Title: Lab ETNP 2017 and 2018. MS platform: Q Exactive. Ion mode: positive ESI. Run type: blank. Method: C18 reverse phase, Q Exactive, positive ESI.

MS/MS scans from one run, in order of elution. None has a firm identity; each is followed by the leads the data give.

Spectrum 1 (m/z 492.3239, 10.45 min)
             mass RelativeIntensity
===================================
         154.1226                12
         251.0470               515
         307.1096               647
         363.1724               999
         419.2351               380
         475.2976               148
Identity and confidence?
[M+NH4]+ of C28H43O4P; a weak lead is bis(2,4-ditert-butylphenyl) hydrogen phosphate, CC(C)(C)c1ccc(OP(=O)(O)Oc2ccc(C(C)(C)C)cc2C(C)(C)C)c(C(C)(C)C)c1 or something close to it. Class: Organic phosphoric acids and derivatives.
Chance of each structure for C28H43O4P [M+NH4]+: bis(2,4-ditert-butylphenyl) hydrogen phosphate, CC(C)(C)c1ccc(OP(=O)(O)Oc2ccc(C(C)(C)C)cc2C(C)(C)C)c(C(C)(C)C)c1, p=0.38; bis(2,6-ditert-butylphenyl) hydrogen phosphate, CC(C)(C)c1cccc(C(C)(C)C)c1OP(=O)(O)Oc1c(C(C)(C)C)cccc1C(C)(C)C, p=0.04; bis(3,5-ditert-butylphenyl) hydrogen phosphate, CC(C)(C)c1cc(OP(=O)(O)Oc2cc(C(C)(C)C)cc(C(C)(C)C)c2)cc(C(C)(C)C)c1, p=0.03; not listed, p=0.55
Peaks: 251.0470: C12H12O4P+; 307.1096: C16H20O4P+ loss of C12H27N; 363.1724: C20H28O4P+ loss of C8H19N; 419.2351: C24H36O4P+ loss of C4H11N; 475.2976: C28H44O4P+ loss of NH3

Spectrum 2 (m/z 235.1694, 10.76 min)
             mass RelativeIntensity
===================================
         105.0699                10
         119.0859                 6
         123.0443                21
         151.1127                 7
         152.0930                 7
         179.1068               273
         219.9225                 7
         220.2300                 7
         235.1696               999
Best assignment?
[M+H]+ of C15H22O2, probably 3,5-Ditert-butyl-4-hydroxybenzaldehyde, CC(C)(C)c1cc(C=O)cc(C(C)(C)C)c1O.
Chance of each structure for C15H22O2 [M+H]+: 3,5-Ditert-butyl-4-hydroxybenzaldehyde, CC(C)(C)c1cc(C=O)cc(C(C)(C)C)c1O, p=0.87; 3,5-Di-tert-butylsalicylaldehyde, CC(C)(C)c1cc(C=O)c(O)c(C(C)(C)C)c1, p=0.07; not listed, p=0.06
Peaks: 123.0443: C7H7O2+ loss of C8H16; 179.1068: C11H15O2+ from *c1cc(C=O)cc(C(C)(C)C)c1O; 235.1696: precursor

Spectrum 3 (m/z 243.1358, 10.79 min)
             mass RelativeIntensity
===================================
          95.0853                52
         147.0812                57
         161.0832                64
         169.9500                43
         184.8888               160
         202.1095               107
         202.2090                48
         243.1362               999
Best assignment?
Composition C14H20NaO2+; not identified further. This ion alone may not settle the call.

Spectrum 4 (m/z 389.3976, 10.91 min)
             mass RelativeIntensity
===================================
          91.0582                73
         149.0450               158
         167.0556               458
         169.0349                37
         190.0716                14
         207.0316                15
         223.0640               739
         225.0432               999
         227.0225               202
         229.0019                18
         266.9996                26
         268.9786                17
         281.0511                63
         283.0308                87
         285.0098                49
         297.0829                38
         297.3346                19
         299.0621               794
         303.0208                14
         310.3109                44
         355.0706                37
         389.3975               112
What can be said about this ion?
Reads as siloxane background ion.

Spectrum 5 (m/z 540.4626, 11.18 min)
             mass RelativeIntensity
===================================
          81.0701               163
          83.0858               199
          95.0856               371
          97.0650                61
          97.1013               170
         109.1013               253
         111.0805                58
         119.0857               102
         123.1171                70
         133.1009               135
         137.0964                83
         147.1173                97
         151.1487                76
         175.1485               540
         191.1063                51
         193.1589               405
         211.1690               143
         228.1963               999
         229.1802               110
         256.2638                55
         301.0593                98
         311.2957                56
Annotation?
Ion formula probably C32H62NO5+.
Peaks: 81.0701: C6H9+; 83.0858: C6H11+; 95.0856: C7H11+; 97.0650: C6H9O+; 97.1013: C7H13+; 109.1013: C8H13+; 111.0805: C7H11O+; 119.0857: C9H11+; 123.1171: C9H15+; 133.1009: C10H13+; 137.0964: C9H13O+; 147.1173: C11H15+; 151.1487: C11H19+; 175.1485: C13H19+; 191.1063: C12H15O2+; 193.1589: C13H21O+; 211.1690: C13H23O2+; 228.1963: C13H26NO2+; 229.1802: C13H25O3+; 256.2638: C16H34NO+; 311.2957: C20H39O2+

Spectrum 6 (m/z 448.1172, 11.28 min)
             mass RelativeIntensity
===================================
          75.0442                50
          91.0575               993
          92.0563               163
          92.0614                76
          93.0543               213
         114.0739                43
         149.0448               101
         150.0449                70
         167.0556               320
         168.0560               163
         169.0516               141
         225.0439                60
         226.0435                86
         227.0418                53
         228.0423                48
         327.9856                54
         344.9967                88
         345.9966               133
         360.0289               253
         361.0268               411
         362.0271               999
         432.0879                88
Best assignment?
Reads as metal adduct ion.

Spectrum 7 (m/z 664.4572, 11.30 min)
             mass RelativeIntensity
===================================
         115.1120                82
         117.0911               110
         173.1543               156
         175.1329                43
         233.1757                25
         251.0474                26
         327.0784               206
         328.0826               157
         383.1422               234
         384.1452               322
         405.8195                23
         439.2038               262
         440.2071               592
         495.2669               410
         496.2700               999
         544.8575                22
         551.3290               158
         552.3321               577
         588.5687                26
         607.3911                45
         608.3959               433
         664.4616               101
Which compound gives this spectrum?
Composition C42H64O4P+; not identified further. The selected precursor is its M+1 isotope peak.

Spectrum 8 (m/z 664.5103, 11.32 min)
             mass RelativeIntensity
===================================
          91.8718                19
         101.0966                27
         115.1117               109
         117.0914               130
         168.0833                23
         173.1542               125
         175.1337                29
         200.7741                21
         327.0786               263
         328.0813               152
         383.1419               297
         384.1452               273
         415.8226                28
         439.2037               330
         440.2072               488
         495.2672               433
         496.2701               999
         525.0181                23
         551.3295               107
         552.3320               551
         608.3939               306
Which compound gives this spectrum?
Low-mass fragments fit 173.1542 C10H21O2+, 117.0914 C6H13O2+. Formula: undetermined. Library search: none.

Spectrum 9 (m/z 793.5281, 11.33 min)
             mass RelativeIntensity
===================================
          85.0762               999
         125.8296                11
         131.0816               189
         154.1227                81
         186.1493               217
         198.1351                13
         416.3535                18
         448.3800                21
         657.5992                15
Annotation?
Low-mass fragments fit 131.0816 C5H11N2O2+, 85.0762 C4H9N2+. Formula: undetermined. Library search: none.

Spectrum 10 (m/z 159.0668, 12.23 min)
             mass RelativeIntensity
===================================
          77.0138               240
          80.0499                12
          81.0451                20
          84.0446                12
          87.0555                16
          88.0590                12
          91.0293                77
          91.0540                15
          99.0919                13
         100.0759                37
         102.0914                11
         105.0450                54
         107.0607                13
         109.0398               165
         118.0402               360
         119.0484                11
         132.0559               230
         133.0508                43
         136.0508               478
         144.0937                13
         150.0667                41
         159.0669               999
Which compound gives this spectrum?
Composition C8H7N4+; not identified further.
Peaks: 77.0138: C4HN2+ loss of C4H6N2; 81.0451: C4H5N2+ loss of C4H2N2; 91.0293: C5H3N2+ loss of C3H4N2; 105.0450: C6H5N2+ loss of C2H2N2; 118.0402: C6H4N3+ loss of C2H3N; 132.0559: C7H6N3+ loss of HCN; 133.0508: C6H5N4+ loss of C2H2; 159.0669: precursor
